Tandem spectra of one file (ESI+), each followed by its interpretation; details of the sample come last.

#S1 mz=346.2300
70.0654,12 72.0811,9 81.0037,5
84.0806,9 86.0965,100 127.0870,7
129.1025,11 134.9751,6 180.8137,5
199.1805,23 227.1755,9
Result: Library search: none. No formula scored well. Small ions: 129.1025 C6H13N2O+, 127.0870 C6H11N2O+, 86.0965 C5H12N+, 84.0806 C5H10N+, 72.0811 C4H10N+, 70.0654 C4H8N+. RT 90 s.

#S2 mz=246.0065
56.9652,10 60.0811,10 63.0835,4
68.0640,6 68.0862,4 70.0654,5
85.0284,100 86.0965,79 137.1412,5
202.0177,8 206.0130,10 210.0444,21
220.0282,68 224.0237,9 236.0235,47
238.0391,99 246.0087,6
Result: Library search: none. No formula scored well. Small ions: 85.0284 C4H5O2+. RT 103 s.

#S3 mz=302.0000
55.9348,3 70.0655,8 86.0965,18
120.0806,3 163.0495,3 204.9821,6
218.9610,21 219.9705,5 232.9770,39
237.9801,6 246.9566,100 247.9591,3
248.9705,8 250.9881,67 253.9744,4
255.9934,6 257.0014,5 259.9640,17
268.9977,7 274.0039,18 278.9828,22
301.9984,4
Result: Likely inorganic or metal-containing ion. RT 103 s.

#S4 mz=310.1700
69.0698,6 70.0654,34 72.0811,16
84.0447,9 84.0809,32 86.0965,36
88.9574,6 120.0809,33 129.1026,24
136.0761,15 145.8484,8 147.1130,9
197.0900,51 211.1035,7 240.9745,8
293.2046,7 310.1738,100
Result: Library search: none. No formula scored well. Small ions: 136.0761 C8H10NO+, 129.1026 C6H13N2O+, 120.0809 C8H10N+, 86.0965 C5H12N+, 84.0809 C5H10N+, 84.0447 C4H6NO+, 72.0811 C4H10N+, 70.0654 C4H8N+, 69.0698 C5H9+. RT 125 s.

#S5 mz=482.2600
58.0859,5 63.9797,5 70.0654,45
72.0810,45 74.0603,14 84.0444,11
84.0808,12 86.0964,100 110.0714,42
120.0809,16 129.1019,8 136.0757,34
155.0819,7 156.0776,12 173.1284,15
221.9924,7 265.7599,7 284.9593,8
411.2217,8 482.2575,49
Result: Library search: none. No formula scored well. Small ions: 173.1284 C8H17N2O2+, 155.0819 C7H11N2O2+, 136.0757 C8H10NO+, 120.0809 C8H10N+, 110.0714 C5H8N3+, 86.0964 C5H12N+, 84.0808 C5H10N+, 84.0444 C4H6NO+, 74.0603 C3H8NO+, 72.0810 C4H10N+, 70.0654 C4H8N+. RT 132 s.

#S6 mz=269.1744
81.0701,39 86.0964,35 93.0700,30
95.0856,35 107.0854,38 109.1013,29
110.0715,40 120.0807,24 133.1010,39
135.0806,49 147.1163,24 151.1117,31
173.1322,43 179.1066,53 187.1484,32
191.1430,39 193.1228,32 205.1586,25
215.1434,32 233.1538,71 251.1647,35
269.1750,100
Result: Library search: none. No formula scored well. Neutral losses: H2O to 251.1647, 2 H2O to 233.1538, 3 H2O to 215.1434, CH2O2 + H2O to 205.1586. Small ions: 151.1117 C10H15O+, 147.1163 C11H15+, 135.0806 C9H11O+, 133.1010 C10H13+, 120.0807 C8H10N+, 110.0715 C5H8N3+, 109.1013 C8H13+, 107.0854 C8H11+, 95.0856 C7H11+, 93.0700 C7H9+, 86.0964 C5H12N+, 81.0701 C6H9+. RT 134 s.

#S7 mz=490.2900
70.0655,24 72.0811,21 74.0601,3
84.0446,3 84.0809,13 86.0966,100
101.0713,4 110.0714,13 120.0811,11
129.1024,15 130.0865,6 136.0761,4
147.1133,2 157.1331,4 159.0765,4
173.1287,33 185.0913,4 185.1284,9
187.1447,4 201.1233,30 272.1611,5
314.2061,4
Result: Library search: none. Candidate ion formulas, none certain: C26H40N3O6+ 0.17. Small ions: 173.1287 C8H17N2O2+, 130.0865 C6H12NO2+, 129.1024 C6H13N2O+, 120.0811 C8H10N+, 110.0714 C5H8N3+, 86.0966 C5H12N+, 84.0809 C5H10N+, 72.0811 C4H10N+, 70.0655 C4H8N+. RT 137 s.

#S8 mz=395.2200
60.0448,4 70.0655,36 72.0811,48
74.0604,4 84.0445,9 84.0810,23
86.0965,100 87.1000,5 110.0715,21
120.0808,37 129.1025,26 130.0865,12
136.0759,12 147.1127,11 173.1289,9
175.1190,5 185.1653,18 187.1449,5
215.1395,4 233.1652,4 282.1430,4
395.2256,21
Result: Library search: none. No formula scored well. Small ions: 173.1289 C8H17N2O2+, 147.1127 C6H15N2O2+, 136.0759 C8H10NO+, 130.0865 C6H12NO2+, 129.1025 C6H13N2O+, 120.0808 C8H10N+, 110.0715 C5H8N3+, 86.0965 C5H12N+, 84.0810 C5H10N+, 84.0445 C4H6NO+, 72.0811 C4H10N+, 70.0655 C4H8N+. RT 137 s.

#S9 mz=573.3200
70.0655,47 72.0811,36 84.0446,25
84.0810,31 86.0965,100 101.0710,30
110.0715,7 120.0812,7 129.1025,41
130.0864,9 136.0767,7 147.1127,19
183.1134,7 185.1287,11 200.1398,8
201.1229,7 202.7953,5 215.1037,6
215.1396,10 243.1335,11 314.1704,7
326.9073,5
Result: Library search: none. No formula scored well. Small ions: 147.1127 C6H15N2O2+, 130.0864 C6H12NO2+, 129.1025 C6H13N2O+, 120.0812 C8H10N+, 110.0715 C5H8N3+, 101.0710 C4H9N2O+, 86.0965 C5H12N+, 84.0810 C5H10N+, 84.0446 C4H6NO+, 72.0811 C4H10N+, 70.0655 C4H8N+. RT 141 s.

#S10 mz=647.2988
70.0655,41(C4H8N+) 72.0810,75(C4H10N+) 74.0603,7(C3H8NO+)
84.0443,9(C4H6NO+) 84.0810,37(C5H10N+) 86.0966,100(C5H12N+)
102.0548,9(C4H8NO2+) 110.0714,10(C5H8N3+) 129.1021,16(C6H13N2O+)
130.0865,9(C6H12NO2+) 157.0972,8(C7H13N2O2+) 157.9052,8
159.0922,10(C10H11N2+) 159.1130,8(C7H15N2O2+) 169.0973,7(C8H13N2O2+)
173.1287,13(C8H17N2O2+) 182.9720,7 183.1129,8(C9H15N2O2+)
187.0703,10(C6H8N6Na+) 187.1079,9(C8H15N2O3+) 244.1661,8(C11H22N3O3+)
647.3052,36(precursor)
Result: Ion C28H44N6NaO10+, likely [M+Na]+ of C28H44N6O10; structure open. Another ion of the same compound would help confirm this. RT 149 s.

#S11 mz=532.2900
56.0500,15(C3H6N+) 70.0655,73(C4H8N+) 72.0811,77(C4H10N+)
74.0603,17(C3H8NO+) 84.0443,30(C4H6NO+) 84.0811,30(C5H10N+)
86.0966,100(C5H12N+) 87.0553,8(C3H7N2O+) 101.0711,17(C4H9N2O+)
102.0552,19(C4H8NO2+) 104.0531,7(C4H10NS+) 110.0714,20(C5H8N3+)
120.0809,17(C8H10N+) 129.1022,22(C6H13N2O+) 168.0771,17(C7H10N3O2+)
173.1285,7(C8H17N2O2+) 187.1437,18(C9H19N2O2+) 201.1231,19(C9H17N2O3+)
215.1391,7(C10H19N2O3+) 285.1553,14(C12H21N4O4+) 419.1992,36(C20H29N5O3S+•)
532.2869,28(precursor)
Result: Tentative composition C22H42N7O6S+. This scan alone may not settle the call. RT 149 s.

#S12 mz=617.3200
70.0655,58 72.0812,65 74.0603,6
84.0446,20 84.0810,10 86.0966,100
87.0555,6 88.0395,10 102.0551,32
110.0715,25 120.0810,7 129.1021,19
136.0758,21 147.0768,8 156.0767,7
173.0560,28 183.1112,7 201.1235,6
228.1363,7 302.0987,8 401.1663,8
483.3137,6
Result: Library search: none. No formula scored well. Small ions: 173.0560 C6H9N2O4+, 156.0767 C6H10N3O2+, 147.0768 C5H11N2O3+, 136.0758 C8H10NO+, 129.1021 C6H13N2O+, 120.0810 C8H10N+, 110.0715 C5H8N3+, 102.0551 C4H8NO2+, 88.0395 C3H6NO2+, 87.0555 C3H7N2O+, 86.0966 C5H12N+, 84.0810 C5H10N+, 84.0446 C4H6NO+, 74.0603 C3H8NO+, 72.0812 C4H10N+, 70.0655 C4H8N+. RT 152 s.

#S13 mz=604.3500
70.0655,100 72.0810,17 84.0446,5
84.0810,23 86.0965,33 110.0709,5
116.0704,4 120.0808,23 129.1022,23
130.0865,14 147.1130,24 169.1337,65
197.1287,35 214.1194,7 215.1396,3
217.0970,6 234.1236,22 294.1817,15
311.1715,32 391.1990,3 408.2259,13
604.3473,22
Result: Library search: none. No formula scored well. Small ions: 169.1337 C9H17N2O+, 147.1130 C6H15N2O2+, 130.0865 C6H12NO2+, 129.1022 C6H13N2O+, 120.0808 C8H10N+, 86.0965 C5H12N+, 84.0810 C5H10N+, 84.0446 C4H6NO+, 72.0810 C4H10N+, 70.0655 C4H8N+. RT 152 s.

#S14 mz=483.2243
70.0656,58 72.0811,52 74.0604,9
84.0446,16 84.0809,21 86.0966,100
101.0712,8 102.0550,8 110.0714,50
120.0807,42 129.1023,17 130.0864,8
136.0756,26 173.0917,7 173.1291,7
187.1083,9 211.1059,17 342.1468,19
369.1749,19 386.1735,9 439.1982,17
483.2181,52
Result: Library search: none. No formula scored well. Small ions: 173.0917 C7H13N2O3+, 136.0756 C8H10NO+, 130.0864 C6H12NO2+, 129.1023 C6H13N2O+, 120.0807 C8H10N+, 110.0714 C5H8N3+, 102.0550 C4H8NO2+, 101.0712 C4H9N2O+, 86.0966 C5H12N+, 84.0809 C5H10N+, 84.0446 C4H6NO+, 74.0604 C3H8NO+, 72.0811 C4H10N+, 70.0656 C4H8N+. RT 157 s.

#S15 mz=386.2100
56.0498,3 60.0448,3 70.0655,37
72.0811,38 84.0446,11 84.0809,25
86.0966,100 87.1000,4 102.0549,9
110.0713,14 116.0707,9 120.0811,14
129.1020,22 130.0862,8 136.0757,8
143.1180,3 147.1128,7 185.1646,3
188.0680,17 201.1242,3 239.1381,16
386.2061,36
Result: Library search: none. Candidate ion formulas, none certain: C18H32N3O4S+ 0.33. Small ions: 147.1128 C6H15N2O2+, 136.0757 C8H10NO+, 130.0862 C6H12NO2+, 120.0811 C8H10N+, 116.0707 C5H10NO2+, 110.0713 C5H8N3+, 102.0549 C4H8NO2+, 86.0966 C5H12N+, 84.0809 C5H10N+, 84.0446 C4H6NO+, 72.0811 C4H10N+, 70.0655 C4H8N+. RT 167 s.

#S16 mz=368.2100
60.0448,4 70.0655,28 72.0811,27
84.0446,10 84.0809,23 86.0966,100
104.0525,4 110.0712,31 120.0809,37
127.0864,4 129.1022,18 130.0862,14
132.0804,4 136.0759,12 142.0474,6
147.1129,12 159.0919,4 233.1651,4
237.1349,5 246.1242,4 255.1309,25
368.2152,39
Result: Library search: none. Candidate ion formulas, none certain: C19H31ClN3O2+ 0.15. Small ions: 147.1129 C6H15N2O2+, 136.0759 C8H10NO+, 130.0862 C6H12NO2+, 129.1022 C6H13N2O+, 120.0809 C8H10N+, 110.0712 C5H8N3+, 86.0966 C5H12N+, 84.0809 C5H10N+, 84.0446 C4H6NO+, 72.0811 C4H10N+, 70.0655 C4H8N+. RT 169 s.

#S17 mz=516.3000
56.0500,7(C3H6N+) 70.0654,43(C4H8N+) 72.0811,48(C4H10N+)
74.0603,10(C3H8NO+) 84.0446,13(C4H6NO+) 84.0809,18(C5H10N+)
86.0965,100(C5H12N+) 87.1000,8 102.0550,11(C4H8NO2+)
104.0529,7 110.0714,21(C5H8N3+) 116.0710,7(C5H10NO2+)
120.0809,18(C8H10N+) 129.1023,12(C6H13N2O+) 136.0759,9(C8H10NO+)
143.1181,9(C7H15N2O+) 157.1338,9(C8H17N2O+) 171.1129,9(C8H15N2O2+)
173.1286,7(C8H17N2O2+) 187.1438,12(C9H19N2O2+) 201.1234,9(C9H17N2O3+)
215.1389,11(C10H19N2O3+)
Result: Ion C23H42N5O8+, likely [M+H]+ of C23H41N5O8; structure open. RT 172 s.

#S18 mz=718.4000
70.0654,27(C4H8N+) 72.0811,51(C4H10N+) 74.0604,7(C3H8NO+)
84.0446,12(C4H6NO+) 86.0965,100(C5H12N+) 102.0551,7(C4H8NO2+)
120.0810,16(C8H10N+) 129.1024,13(C6H13N2O+) 130.0862,13(C6H12NO2+)
143.1180,28(C7H15N2O+) 171.1126,11(C8H15N2O2+) 185.0922,41(C8H13N2O3+)
185.1650,22(C10H21N2O+) 203.1026,15(C8H15N2O4+) 213.1597,17(C11H21N2O2+)
215.1395,7(C10H19N2O3+) 242.1135,51(C10H16N3O4+) 260.1238,24(C10H18N3O5+)
270.1804,7(C13H24N3O3+) 345.2143,21(C15H29N4O5+) 373.2089,15(C16H29N4O6+)
454.2670,7
Result: Tentative composition C31H56N7O12+. RT 173 s.

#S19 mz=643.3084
70.0655,68(C4H8N+) 72.0810,50(C4H10N+) 84.0444,18(C4H6NO+)
84.0809,22(C5H10N+) 86.0965,100(C5H12N+) 101.0708,8(C4H9N2O+)
102.0552,11(C4H8NO2+) 110.0715,22(C5H8N3+) 120.0806,12(C8H10N+)
129.1020,23(C6H13N2O+) 130.0869,6(C6H12NO2+) 136.0761,18(C8H10NO+)
143.1179,14(C7H15N2O+) 169.1331,6(C9H17N2O+) 171.1127,5(C8H15N2O2+)
175.1186,7(C6H15N4O2+) 183.1492,5(C10H19N2O+) 197.1284,5(C10H17N2O2+)
199.1795,14 201.1235,14(C9H17N2O3+) 215.1393,7(C10H19N2O3+)
643.3083,8(precursor)
Result: Tentative composition C31H43N6O9+. Another ion of the same compound would help confirm this. RT 174 s.

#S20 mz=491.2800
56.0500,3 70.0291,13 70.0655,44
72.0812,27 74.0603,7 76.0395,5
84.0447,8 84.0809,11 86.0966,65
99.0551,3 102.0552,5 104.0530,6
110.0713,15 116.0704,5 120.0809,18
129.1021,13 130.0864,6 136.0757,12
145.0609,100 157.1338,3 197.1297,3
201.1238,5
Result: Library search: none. Candidate ion formulas, none certain: C24H39N6O3S+ 0.13. Small ions: 145.0609 C5H9N2O3+, 136.0757 C8H10NO+, 130.0864 C6H12NO2+, 129.1021 C6H13N2O+, 120.0809 C8H10N+, 116.0704 C5H10NO2+, 110.0713 C5H8N3+, 86.0966 C5H12N+, 84.0809 C5H10N+, 84.0447 C4H6NO+, 76.0395 C2H6NO2+, 74.0603 C3H8NO+, 72.0812 C4H10N+, 70.0655 C4H8N+, 70.0291 C3H4NO+. RT 180 s.

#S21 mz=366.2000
60.0448,5(C2H6NO+) 70.0655,43(C4H8N+) 72.0811,18(C4H10N+)
84.0807,20(C5H10N+) 86.0966,86(C5H12N+) 87.0555,15(C3H7N2O+)
110.0714,35(C5H8N3+) 120.0809,100(C8H10N+) 129.1021,12(C6H13N2O+)
130.0863,5(C6H12NO2+) 136.0757,4 147.1128,9(C6H15N2O2+)
154.0844,5 156.0779,3 166.0864,10(C9H12NO2+)
173.1287,70(C8H17N2O2+) 201.1234,11(C9H17N2O3+) 207.1135,34(C11H15N2O2+)
229.1552,10(C11H21N2O3+) 235.1201,4 244.1662,10(C11H22N3O3+)
253.1523,25
Result: Tentatively Leu-Ser-Phe, CC(C)CC(N)C(=O)NC(CO)C(=O)NC(Cc1ccccc1)C(=O)O or a related isomer (C18H27N3O5, [M+H]+). RT 180 s.

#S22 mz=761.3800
70.0654,64(C4H8N+) 72.0810,47(C4H10N+) 84.0446,24(C4H6NO+)
84.0809,11(C5H10N+) 86.0965,100(C5H12N+) 101.0714,14(C4H9N2O+)
102.0550,12(C4H8NO2+) 110.0714,39(C5H8N3+) 116.1374,6
120.0810,12(C8H10N+) 129.1019,11(C6H13N2O+) 136.0757,29(C8H10NO+)
159.0918,12(C10H11N2+) 171.1131,9(C8H15N2O2+) 175.1182,7(C6H15N4O2+)
186.1242,15(C8H16N3O2+) 187.0714,8(C7H11N2O4+) 197.1278,7(C10H17N2O2+)
215.1375,8 255.1492,7(C16H19N2O+) 322.8572,7
Result: Tentative composition C35H53N8O11+. This scan alone may not settle the call. RT 181 s.

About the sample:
Source: Mus musculus
Mass spectrometer: Q Exactive
Study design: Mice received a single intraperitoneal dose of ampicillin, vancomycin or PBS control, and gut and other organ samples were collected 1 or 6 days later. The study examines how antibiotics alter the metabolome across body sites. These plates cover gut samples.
Run details: extract: methanol-water (1:1); method: reverse phase C18, positive ESI, Q Exactive; material: caecum
Dataset: ABX 3D Mouse Plates 1-16
Accession: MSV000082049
